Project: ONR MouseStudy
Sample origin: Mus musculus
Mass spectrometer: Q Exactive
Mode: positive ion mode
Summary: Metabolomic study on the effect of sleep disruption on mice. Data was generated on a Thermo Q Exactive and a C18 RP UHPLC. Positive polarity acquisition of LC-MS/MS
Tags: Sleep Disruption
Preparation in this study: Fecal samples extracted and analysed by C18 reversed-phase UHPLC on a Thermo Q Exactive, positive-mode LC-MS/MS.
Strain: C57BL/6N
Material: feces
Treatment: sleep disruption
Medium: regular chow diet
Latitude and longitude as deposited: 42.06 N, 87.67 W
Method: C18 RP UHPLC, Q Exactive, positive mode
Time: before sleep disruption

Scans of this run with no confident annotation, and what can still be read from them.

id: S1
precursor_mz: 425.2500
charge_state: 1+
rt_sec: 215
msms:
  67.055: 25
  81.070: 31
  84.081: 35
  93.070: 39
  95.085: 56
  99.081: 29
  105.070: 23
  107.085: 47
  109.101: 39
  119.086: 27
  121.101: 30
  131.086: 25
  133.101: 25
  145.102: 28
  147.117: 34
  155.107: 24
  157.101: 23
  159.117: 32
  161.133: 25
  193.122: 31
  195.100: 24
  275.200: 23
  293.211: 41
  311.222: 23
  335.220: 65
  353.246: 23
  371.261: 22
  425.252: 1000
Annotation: Small ions: 161.133 C12H17+, 159.117 C12H15+, 157.101 C12H13+, 147.117 C11H15+, 145.102 C11H13+, 133.101 C10H13+, 131.086 C10H11+, 119.086 C9H11+, 109.101 C8H13+, 107.085 C8H11+, 105.070 C8H9+, 95.085 C7H11+, 93.070 C7H9+, 84.081 C5H10N+, 81.070 C6H9+, 67.055 C5H7+. Often a marker: 84.081 (lysine or pipecolate immonium); isomers are possible.

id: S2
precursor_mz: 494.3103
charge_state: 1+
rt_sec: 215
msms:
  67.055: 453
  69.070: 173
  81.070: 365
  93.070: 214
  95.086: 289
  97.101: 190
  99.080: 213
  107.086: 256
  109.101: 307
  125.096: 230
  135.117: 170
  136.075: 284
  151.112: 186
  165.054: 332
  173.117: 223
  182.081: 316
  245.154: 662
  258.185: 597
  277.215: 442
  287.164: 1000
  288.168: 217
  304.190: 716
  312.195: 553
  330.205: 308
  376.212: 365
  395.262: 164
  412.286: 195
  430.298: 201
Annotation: C27H44NO7+; most likely C27H43NO7 as [M+H]+. No structure assigned.
Peak formulas, by exact mass: 67.055 C5H7+; 69.070 C5H9+; 81.070 C6H9+; 93.070 C7H9+; 95.086 C7H11+; 97.101 C7H13+; 99.080 C6H11O+; 107.086 C8H11+; 109.101 C8H13+; 125.096 C8H13O+; 135.117 C10H15+; 136.075 C8H10NO+; 151.112 C10H15O+; 165.054 C9H9O3+; 173.117 C9H17O3+; 182.081 C9H12NO3+; 245.154 C16H21O2+; 258.185 C17H24NO+; 277.215 C18H29O2+; 287.164 C18H23O3+; 304.190 C18H26NO3+ (loss of C9H18O4); 330.205 C20H28NO3+ (loss of C7H16O4); 376.212 C21H30NO5+ (loss of C6H14O2); 412.286 C26H38NO3+ (loss of CH6O4); 430.298 C26H40NO4+ (loss of CH2O2 + H2O)

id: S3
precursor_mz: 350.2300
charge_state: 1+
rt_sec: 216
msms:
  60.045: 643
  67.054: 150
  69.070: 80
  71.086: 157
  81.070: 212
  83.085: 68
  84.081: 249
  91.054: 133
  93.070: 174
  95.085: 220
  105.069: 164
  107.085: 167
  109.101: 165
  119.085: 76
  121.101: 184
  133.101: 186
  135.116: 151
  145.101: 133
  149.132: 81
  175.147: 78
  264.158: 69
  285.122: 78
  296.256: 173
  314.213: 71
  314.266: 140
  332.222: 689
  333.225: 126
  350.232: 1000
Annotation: Best ion formula, uncertain: C20H32NO4+.
Peak formulas, by exact mass: 60.045 C2H6NO+; 67.054 C5H7+; 69.070 C5H9+; 71.086 C5H11+; 81.070 C6H9+; 83.085 C6H11+; 84.081 C5H10N+; 91.054 C7H7+; 93.070 C7H9+; 95.085 C7H11+; 105.069 C8H9+; 107.085 C8H11+; 109.101 C8H13+; 119.085 C9H11+; 133.101 C10H13+; 135.116 C10H15+; 145.101 C11H13+; 149.132 C11H17+; 175.147 C13H19+ (loss of C7H13NO4); 264.158 C15H22NO3+ (loss of C5H10O); 314.213 C20H28NO2+ (loss of 2 H2O); 332.222 C20H30NO3+ (loss of H2O); 350.232 precursor

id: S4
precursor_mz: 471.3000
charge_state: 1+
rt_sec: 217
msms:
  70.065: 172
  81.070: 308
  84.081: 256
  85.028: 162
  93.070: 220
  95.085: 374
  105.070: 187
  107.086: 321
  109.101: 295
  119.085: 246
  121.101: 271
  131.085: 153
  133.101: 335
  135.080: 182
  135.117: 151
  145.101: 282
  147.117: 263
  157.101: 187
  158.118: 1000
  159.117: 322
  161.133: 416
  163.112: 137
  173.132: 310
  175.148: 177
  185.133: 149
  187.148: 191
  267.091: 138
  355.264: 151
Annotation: Small ions: 161.133 C12H17+, 159.117 C12H15+, 157.101 C12H13+, 147.117 C11H15+, 145.101 C11H13+, 135.117 C10H15+, 133.101 C10H13+, 131.085 C10H11+, 119.085 C9H11+, 109.101 C8H13+, 107.086 C8H11+, 105.070 C8H9+, 95.085 C7H11+, 93.070 C7H9+, 85.028 C4H5O2+, 84.081 C5H10N+, 81.070 C6H9+, 70.065 C4H8N+. Often a marker: 84.081 (lysine or pipecolate immonium), 70.065 (proline immonium); isomers are possible. Candidate ion formulas, none certain: C31H39N2O2+ (score 0.13, explains 100%).

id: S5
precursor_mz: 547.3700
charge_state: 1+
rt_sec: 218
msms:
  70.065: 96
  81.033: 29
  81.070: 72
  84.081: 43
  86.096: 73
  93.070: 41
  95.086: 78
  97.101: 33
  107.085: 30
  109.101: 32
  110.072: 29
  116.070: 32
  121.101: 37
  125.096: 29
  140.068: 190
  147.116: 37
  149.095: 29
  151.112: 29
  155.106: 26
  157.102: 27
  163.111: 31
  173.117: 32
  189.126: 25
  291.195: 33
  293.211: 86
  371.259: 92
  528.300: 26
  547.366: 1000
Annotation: Small ions: 157.102 C12H13+, 116.070 C5H10NO2+, 109.101 C8H13+, 107.085 C8H11+, 97.101 C7H13+, 95.086 C7H11+, 93.070 C7H9+, 86.096 C5H12N+, 84.081 C5H10N+, 81.070 C6H9+, 70.065 C4H8N+. Often a marker: 86.096 (leucine or isoleucine immonium), 84.081 (lysine or pipecolate immonium), 70.065 (proline immonium); isomers are possible.

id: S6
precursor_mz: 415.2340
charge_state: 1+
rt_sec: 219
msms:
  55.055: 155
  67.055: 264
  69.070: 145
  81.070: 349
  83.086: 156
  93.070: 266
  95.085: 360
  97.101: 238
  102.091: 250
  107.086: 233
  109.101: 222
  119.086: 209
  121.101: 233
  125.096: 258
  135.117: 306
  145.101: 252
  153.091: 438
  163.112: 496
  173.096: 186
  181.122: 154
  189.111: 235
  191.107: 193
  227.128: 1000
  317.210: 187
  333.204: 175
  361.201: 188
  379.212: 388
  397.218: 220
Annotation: Precursor loses 2 H2O to 379.212, 3 H2O to 361.201. Small ions: 135.117 C10H15+, 119.086 C9H11+, 109.101 C8H13+, 107.086 C8H11+, 97.101 C7H13+, 95.085 C7H11+, 93.070 C7H9+, 83.086 C6H11+, 81.070 C6H9+, 69.070 C5H9+, 67.055 C5H7+, 55.055 C4H7+. Candidate ion formulas, none certain: C22H31N4O4+ (score 0.11, explains 96%).

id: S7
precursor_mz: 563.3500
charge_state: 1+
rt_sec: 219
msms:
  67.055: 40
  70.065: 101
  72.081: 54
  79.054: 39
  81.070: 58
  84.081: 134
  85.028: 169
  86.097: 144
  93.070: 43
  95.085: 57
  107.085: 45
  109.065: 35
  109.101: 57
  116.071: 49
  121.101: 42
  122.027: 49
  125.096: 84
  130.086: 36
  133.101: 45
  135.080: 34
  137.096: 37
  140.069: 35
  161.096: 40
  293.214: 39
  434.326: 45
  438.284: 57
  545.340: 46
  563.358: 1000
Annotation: Precursor loses H2O to 545.340. Small ions: 133.101 C10H13+, 116.071 C5H10NO2+, 109.101 C8H13+, 107.085 C8H11+, 95.085 C7H11+, 93.070 C7H9+, 86.097 C5H12N+, 85.028 C4H5O2+, 84.081 C5H10N+, 81.070 C6H9+, 79.054 C6H7+, 72.081 C4H10N+, 70.065 C4H8N+, 67.055 C5H7+. Often a marker: 86.097 (leucine or isoleucine immonium), 84.081 (lysine or pipecolate immonium), 70.065 (proline immonium); isomers are possible. Candidate ion formulas, none certain: C31H51N2O5S+ (score 0.34, explains 100%); C27H51N2O10+ (score 0.10, explains 96%).

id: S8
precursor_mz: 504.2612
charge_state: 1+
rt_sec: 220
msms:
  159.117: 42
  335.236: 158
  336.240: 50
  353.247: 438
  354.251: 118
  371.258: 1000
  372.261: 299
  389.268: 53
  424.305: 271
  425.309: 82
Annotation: Best ion formula, uncertain: C24H42NO8S+.

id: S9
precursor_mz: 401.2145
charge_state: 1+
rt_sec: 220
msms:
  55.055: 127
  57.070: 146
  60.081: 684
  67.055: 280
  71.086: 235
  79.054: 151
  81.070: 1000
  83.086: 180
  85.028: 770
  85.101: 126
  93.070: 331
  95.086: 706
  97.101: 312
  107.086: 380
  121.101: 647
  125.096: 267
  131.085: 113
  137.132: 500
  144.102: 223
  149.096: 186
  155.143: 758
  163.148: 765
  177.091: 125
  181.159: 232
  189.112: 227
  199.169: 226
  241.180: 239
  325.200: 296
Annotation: C20H33O8+; most likely C20H32O8 as [M+H]+. No structure assigned. A better scan would help confirm this.
Peak formulas, by exact mass: 55.055 C4H7+; 57.070 C4H9+; 67.055 C5H7+; 71.086 C5H11+; 79.054 C6H7+; 81.070 C6H9+; 83.086 C6H11+; 85.028 C4H5O2+; 85.101 C6H13+; 93.070 C7H9+; 95.086 C7H11+; 97.101 C7H13+; 107.086 C8H11+; 125.096 C8H13O+; 131.085 C10H11+; 137.132 C10H17+; 149.096 C10H13O+; 155.143 C10H19O+; 163.148 C12H19+; 177.091 C11H13O2+; 181.159 C12H21O+; 189.112 C9H17O4+; 199.169 C12H23O2+; 241.180 C14H25O3+ (loss of C6H8O5); 325.200 C18H29O5+ (loss of C2H4O3)

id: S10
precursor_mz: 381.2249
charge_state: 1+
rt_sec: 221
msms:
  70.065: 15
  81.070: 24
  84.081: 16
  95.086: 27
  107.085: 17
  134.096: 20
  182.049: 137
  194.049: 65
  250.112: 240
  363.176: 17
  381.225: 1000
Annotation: The ion is C19H34NaO6+. Another ion of the same compound would help confirm this.

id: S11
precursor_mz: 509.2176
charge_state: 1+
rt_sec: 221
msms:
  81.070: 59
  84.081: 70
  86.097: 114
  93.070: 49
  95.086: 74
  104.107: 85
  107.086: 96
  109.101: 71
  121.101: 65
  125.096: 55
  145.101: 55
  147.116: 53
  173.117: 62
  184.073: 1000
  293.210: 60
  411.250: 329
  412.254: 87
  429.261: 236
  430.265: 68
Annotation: Precursor loses SO3 to 429.261. Small ions: 145.101 C11H13+, 109.101 C8H13+, 107.086 C8H11+, 104.107 C5H14NO+, 95.086 C7H11+, 86.097 C5H12N+, 84.081 C5H10N+, 81.070 C6H9+.

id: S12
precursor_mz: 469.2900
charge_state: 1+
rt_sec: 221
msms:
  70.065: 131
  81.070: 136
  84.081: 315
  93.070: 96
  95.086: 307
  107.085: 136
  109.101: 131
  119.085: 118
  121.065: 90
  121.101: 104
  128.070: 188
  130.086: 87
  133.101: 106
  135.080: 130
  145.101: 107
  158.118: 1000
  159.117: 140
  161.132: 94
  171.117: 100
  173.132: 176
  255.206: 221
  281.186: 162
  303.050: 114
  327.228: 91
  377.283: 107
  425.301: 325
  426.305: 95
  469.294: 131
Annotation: Precursor loses CO2 to 425.301. Small ions: 171.117 C13H15+, 161.132 C12H17+, 159.117 C12H15+, 145.101 C11H13+, 133.101 C10H13+, 119.085 C9H11+, 109.101 C8H13+, 107.085 C8H11+, 95.086 C7H11+, 93.070 C7H9+, 84.081 C5H10N+, 81.070 C6H9+, 70.065 C4H8N+. Often a marker: 84.081 (lysine or pipecolate immonium); isomers are possible. Candidate ion formulas, none certain: C24H41N2O7+ (score 0.18, explains 92%).

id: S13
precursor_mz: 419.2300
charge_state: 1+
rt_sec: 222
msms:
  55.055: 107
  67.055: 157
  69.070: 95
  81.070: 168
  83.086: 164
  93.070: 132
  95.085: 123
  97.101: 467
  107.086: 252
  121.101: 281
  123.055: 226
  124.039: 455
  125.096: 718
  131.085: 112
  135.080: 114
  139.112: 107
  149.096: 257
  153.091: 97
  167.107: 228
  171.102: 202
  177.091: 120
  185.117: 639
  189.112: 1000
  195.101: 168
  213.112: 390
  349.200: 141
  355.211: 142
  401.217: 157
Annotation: Small ions: 131.085 C10H11+, 107.086 C8H11+, 97.101 C7H13+, 95.085 C7H11+, 93.070 C7H9+, 83.086 C6H11+, 81.070 C6H9+, 69.070 C5H9+, 67.055 C5H7+, 55.055 C4H7+. Candidate ion formulas, none certain: C21H31N4O5+ (score 0.17, explains 100%).

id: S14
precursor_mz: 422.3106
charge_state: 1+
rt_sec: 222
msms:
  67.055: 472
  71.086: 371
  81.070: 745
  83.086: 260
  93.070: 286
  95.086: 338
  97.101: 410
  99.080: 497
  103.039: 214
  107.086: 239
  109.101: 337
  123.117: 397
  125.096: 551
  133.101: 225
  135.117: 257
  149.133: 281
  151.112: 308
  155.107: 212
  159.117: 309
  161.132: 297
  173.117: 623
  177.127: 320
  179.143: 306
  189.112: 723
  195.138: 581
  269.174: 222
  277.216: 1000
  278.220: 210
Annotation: Likely the lipid MG 18:1;O3 (C21H40O7, [M+NH4]+).
Peak formulas, by exact mass: 67.055 C5H7+; 71.086 C5H11+; 81.070 C6H9+; 83.086 C6H11+; 93.070 C7H9+; 95.086 C7H11+; 97.101 C7H13+; 99.080 C6H11O+; 103.039 C4H7O3+; 107.086 C8H11+; 109.101 C8H13+; 123.117 C9H15+; 125.096 C8H13O+; 133.101 C10H13+; 135.117 C10H15+; 149.133 C11H17+; 151.112 C10H15O+; 155.107 C9H15O2+; 159.117 C12H15+; 161.132 C12H17+; 173.117 C9H17O3+; 177.127 C12H17O+; 179.143 C12H19O+; 189.112 C9H17O4+; 195.138 C12H19O2+; 277.216 C18H29O2+ (loss of C3H15NO5)

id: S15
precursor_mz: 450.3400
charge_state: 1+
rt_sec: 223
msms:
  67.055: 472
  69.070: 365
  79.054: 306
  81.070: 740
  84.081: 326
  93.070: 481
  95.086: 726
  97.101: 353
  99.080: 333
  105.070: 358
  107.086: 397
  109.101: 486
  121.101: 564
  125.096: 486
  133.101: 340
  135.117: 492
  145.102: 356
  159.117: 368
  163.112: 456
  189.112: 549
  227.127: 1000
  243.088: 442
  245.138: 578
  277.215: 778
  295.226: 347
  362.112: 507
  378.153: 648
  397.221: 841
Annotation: Small ions: 159.117 C12H15+, 145.102 C11H13+, 135.117 C10H15+, 133.101 C10H13+, 109.101 C8H13+, 107.086 C8H11+, 105.070 C8H9+, 97.101 C7H13+, 95.086 C7H11+, 93.070 C7H9+, 84.081 C5H10N+, 81.070 C6H9+, 79.054 C6H7+, 69.070 C5H9+, 67.055 C5H7+. Often a marker: 84.081 (lysine or pipecolate immonium); isomers are possible.
